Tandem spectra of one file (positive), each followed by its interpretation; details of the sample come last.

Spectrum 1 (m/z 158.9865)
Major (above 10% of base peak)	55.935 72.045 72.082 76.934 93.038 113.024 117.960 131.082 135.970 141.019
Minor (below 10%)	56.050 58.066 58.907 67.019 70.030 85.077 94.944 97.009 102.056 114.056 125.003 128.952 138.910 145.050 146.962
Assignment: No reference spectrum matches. Formula: undetermined. Fragments with one fitting formula: 67.019 C4H3O+. RT 8.7 min.

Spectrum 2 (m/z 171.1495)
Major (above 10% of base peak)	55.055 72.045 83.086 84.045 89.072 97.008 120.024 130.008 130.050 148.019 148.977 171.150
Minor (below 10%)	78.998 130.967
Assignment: C9H19N2O+; most likely C9H18N2O as [M+H]+. No structure assigned. RT 12.5 min.
Annotated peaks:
  171.150 precursor
  89.072 C3H9N2O+
  84.045 C4H6NO+
  83.086 C6H11+
  72.045 C3H6NO+
  55.055 C4H7+
Candidates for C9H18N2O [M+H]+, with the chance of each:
  3-Cyclohexyl-1,1-dimethylurea, CN(C)C(=O)NC1CCCCC1: 49%
  other: 51%

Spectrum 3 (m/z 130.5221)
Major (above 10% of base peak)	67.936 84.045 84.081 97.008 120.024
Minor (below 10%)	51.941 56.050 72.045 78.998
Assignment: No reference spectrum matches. Formula: undetermined. RT 11.6 min.

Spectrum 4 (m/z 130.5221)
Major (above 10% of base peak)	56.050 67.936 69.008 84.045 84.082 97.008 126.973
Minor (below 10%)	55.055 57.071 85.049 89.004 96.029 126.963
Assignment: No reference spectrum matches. Formula: undetermined. RT 12.2 min.

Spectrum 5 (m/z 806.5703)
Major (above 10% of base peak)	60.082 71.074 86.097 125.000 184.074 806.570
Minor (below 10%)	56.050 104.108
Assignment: Probably PC 38:6, C46H80NO8P, as [M+H]+. RT 9.0 min.
Annotated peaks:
  806.570 precursor
  184.074 C5H15NO4P+
  125.000 C2H6O4P+
  104.108 C5H14NO+
  86.097 C5H12N+
  60.082 C3H10N+
  56.050 C3H6N+

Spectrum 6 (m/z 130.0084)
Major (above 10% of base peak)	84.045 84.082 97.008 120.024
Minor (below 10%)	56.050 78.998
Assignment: Reads as aluminium adduct ion (AlC3H5NO3+). RT 8.4 min.

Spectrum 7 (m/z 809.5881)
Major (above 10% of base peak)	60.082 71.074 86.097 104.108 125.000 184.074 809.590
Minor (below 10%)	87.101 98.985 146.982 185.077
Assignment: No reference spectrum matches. Formula: undetermined. Fragments with one fitting formula: 104.108 C5H14NO+, 86.097 C5H12N+, 60.082 C3H10N+. Possible markers: 104.108 (choline). RT 11.3 min.

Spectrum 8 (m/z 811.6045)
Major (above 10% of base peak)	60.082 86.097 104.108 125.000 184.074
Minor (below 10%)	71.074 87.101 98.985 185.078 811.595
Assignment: Probably PC 38:4, C46H84NO8P, as [M+H]+. The selected precursor is its M+1 isotope peak. RT 11.3 min.

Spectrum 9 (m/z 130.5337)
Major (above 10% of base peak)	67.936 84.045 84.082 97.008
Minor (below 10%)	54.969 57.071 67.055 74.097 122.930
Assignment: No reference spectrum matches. Formula: undetermined. RT 11.0 min.

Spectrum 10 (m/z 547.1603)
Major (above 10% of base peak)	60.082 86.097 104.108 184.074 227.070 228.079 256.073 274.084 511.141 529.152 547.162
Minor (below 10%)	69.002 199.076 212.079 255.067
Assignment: The ion at 274.084 would be the monomer if this is a proton-bound dimer. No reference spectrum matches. Formula: undetermined. Losses from the precursor: H2O to 529.152, 2 H2O to 511.141. Fragments with one fitting formula: 104.108 C5H14NO+, 86.097 C5H12N+, 60.082 C3H10N+. Possible markers: 104.108 (choline). RT 11.3 min.

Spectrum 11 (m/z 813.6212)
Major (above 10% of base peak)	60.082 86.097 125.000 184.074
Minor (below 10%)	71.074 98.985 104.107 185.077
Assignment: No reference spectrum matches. Formula: undetermined. Fragments with one fitting formula: 104.107 C5H14NO+, 86.097 C5H12N+, 60.082 C3H10N+. RT 12.4 min.

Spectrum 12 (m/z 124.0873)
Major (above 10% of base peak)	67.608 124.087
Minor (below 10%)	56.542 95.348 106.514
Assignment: Ion formula probably C6H10N3+. A better scan would help confirm this. RT 13.5 min.

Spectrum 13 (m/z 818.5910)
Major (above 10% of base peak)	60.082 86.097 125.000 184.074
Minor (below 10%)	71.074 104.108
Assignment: Tentatively the lipid PC 36:2;O2 (C44H84NO10P, [M+H]+). RT 12.0 min.
Annotated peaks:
  184.074 C5H15NO4P+
  125.000 C2H6O4P+
  104.108 C5H14NO+
  86.097 C5H12N+
  60.082 C3H10N+

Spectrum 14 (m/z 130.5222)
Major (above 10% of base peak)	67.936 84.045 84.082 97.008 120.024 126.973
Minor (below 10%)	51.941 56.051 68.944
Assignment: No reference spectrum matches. Formula: undetermined. RT 10.7 min.

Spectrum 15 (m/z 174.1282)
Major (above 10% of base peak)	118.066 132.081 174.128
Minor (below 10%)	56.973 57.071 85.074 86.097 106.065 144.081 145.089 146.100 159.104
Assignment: Likely 2,2,4-Trimethyl-1,2-dihydroquinoline, CC1=CC(C)(C)Nc2ccccc21 (C12H15N, [M+H]+). RT 9.3 min.
Annotated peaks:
  174.128 precursor
  159.104 C11H13N+•
  145.089 C10H11N+•
  144.081 C10H10N+
  132.081 C9H10N+
  118.066 C8H8N+
  106.065 C7H8N+
  86.097 C5H12N+
  57.071 C4H9+
Candidates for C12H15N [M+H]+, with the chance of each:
  2,2,4-Trimethyl-1,2-dihydroquinoline, CC1=CC(C)(C)Nc2ccccc21: 81%
  other: 19%

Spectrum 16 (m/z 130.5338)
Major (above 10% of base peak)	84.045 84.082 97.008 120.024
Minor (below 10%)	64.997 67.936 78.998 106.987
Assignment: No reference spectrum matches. Formula: undetermined. RT 8.4 min.

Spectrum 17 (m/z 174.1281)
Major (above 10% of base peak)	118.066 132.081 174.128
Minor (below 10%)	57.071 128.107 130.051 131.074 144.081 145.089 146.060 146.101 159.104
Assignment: Likely 2,2,4-Trimethyl-1,2-dihydroquinoline, CC1=CC(C)(C)Nc2ccccc21 (C12H15N, [M+H]+). Likely class: Quinolines and derivatives. RT 7.7 min.
Annotated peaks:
  174.128 precursor
  159.104 C11H13N+•
  145.089 C10H11N+•
  144.081 C10H10N+
  132.081 C9H10N+
  131.074 C9H9N+•
  118.066 C8H8N+
  57.071 C4H9+
Candidates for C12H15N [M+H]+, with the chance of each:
  2,2,4-Trimethyl-1,2-dihydroquinoline, CC1=CC(C)(C)Nc2ccccc21: 85%
  other: 15%

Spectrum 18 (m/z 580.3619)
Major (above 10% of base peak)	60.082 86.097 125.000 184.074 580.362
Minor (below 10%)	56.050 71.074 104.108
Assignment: C28H55NO9P+; most likely C28H54NO9P as [M+H]+. No structure assigned. RT 11.7 min.
Annotated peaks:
  580.362 precursor
  184.074 C5H15NO4P+
  125.000 C2H6O4P+
  104.108 C5H14NO+
  86.097 C5H12N+
  60.082 C3H10N+
  56.050 C3H6N+

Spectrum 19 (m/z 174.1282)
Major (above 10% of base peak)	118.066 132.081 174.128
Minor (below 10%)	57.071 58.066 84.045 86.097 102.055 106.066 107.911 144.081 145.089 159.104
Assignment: Likely 2,2,4-Trimethyl-1,2-dihydroquinoline, CC1=CC(C)(C)Nc2ccccc21 (C12H15N, [M+H]+). RT 11.6 min.
Annotated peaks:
  174.128 precursor
  159.104 C11H13N+•
  145.089 C10H11N+•
  144.081 C10H10N+
  132.081 C9H10N+
  118.066 C8H8N+
  106.066 C7H8N+
  86.097 C5H12N+
  58.066 C3H8N+
  57.071 C4H9+
Candidates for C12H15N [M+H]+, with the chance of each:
  2,2,4-Trimethyl-1,2-dihydroquinoline, CC1=CC(C)(C)Nc2ccccc21: 81%
  other: 19%

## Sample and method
Source: Mus musculus
Instrument: Q Exactive
Preparation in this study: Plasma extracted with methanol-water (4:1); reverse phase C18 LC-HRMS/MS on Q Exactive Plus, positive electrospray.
Health: healthy
Treatment: antibiotics
Material: blood plasma
Strain: C57Bl/6j
Method: C18 positive, Q Exactive Plus
Extract: methanol-water (4:1)
Title: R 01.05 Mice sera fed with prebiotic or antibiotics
